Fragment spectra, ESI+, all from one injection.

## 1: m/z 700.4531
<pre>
86.096=10 <C5H12N+>
146.981=17 <C2H5NaO4P+>
184.075=42
325.214=7
357.104=4
495.406=9 <C30H55O5+>
517.386=100 <C30H54NaO5+>
518.390=37
519.388=11
641.379=87 <C32H59NaO9P+ loss of C3H9N>
642.379=30
643.377=5
700.455=45 <precursor>
</pre>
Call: Ion C35H68NNaO9P+, likely [M+Na]+ of C35H68NO9P; structure open. Class: Glycerophospholipids. Confidence 0.98. It comes off at 517 s.

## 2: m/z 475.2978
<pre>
184.888=4
196.173=4
242.851=4
251.046=100 <C12H12O4P+>
252.052=11
307.111=94 <C16H20O4P+>
308.111=23
363.107=5
363.172=78 <C20H28O4P+>
364.174=21
419.239=6
473.345=6
</pre>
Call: Ion C28H44O4P+, likely [M+H]+ of C28H43O4P; structure open. Class: Organic phosphoric acids and derivatives. Confidence 0.90. It comes off at 524 s.
Candidates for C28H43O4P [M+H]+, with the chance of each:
- bis(2,4-ditert-butylphenyl) hydrogen phosphate, CC(C)(C)c1ccc(OP(=O)(O)Oc2ccc(C(C)(C)C)cc2C(C)(C)C)c(C(C)(C)C)c1, p=30%
- bis(2,6-ditert-butylphenyl) hydrogen phosphate, CC(C)(C)c1cccc(C(C)(C)C)c1OP(=O)(O)Oc1c(C(C)(C)C)cccc1C(C)(C)C, p=7%
- CC(C)(C)CC(C)(C)c1ccc(OP(=O)(O)Oc2ccc(C(C)(C)CC(C)(C)C)cc2)cc1, p=4%
- bis(3,5-ditert-butylphenyl) hydrogen phosphate, CC(C)(C)c1cc(OP(=O)(O)Oc2cc(C(C)(C)C)cc(C(C)(C)C)c2)cc(C(C)(C)C)c1, p=3%
- not listed, p=56%

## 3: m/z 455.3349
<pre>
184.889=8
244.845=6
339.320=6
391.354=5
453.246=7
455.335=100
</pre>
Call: Ion formula C24H48NaO6+; adduct and structure open. Another ion of the same compound would help confirm this. It comes off at 526 s.

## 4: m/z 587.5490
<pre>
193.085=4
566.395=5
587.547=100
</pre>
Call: Ion formula C36H72N2NaO2+; adduct and structure open. Another ion of the same compound would help confirm this. It comes off at 532 s.

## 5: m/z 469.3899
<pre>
85.029=40 <C4H5O2+>
95.086=26 <C7H11+>
109.100=26
133.101=29 <C10H13+>
135.116=30 <C10H15+>
149.132=26
161.133=23 <C12H17+>
179.143=21 <C12H19O+>
263.238=21 <C18H31O+>
291.233=77
397.348=25 <C28H45O+ loss of H8O4>
415.356=100 <C28H47O2+ loss of 3 H2O>
416.361=27
433.365=28
</pre>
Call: Best ion formula, uncertain: C28H53O5+. This scan alone may not settle the call. Confidence 0.68. It comes off at 537 s.

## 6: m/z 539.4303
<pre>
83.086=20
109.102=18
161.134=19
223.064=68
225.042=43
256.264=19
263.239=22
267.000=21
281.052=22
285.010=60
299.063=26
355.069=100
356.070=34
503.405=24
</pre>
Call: No formula scored well. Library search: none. It comes off at 539 s.

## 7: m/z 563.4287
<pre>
247.166=11 <C14H24NaO2+>
247.243=2
248.170=2
265.256=4
281.297=1
282.278=7
299.307=2
310.312=5
327.333=2
339.251=100 <C18H36NaO4+>
340.254=19
341.259=3
561.411=4
563.428=25 <precursor>
</pre>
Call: Ion C32H60NaO6+, likely [M+Na]+ of C32H60O6; structure open. This scan alone may not settle the call. Confidence 0.72. It comes off at 544 s.

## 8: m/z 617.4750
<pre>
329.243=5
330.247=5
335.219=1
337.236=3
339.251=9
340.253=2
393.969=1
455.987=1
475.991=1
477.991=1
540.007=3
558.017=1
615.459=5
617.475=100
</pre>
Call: Best ion formula, uncertain: C36H66NaO6+. This scan alone may not settle the call. It comes off at 573 s.

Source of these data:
Sample origin: Homo sapiens
Mass spectrometer: maXis
Preparation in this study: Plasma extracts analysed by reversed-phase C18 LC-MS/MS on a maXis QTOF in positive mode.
Run details: material: blood plasma; method: C18 reversed phase, positive mode, maXis QTOF
Title: ONR - Human-Plasma - QTOF
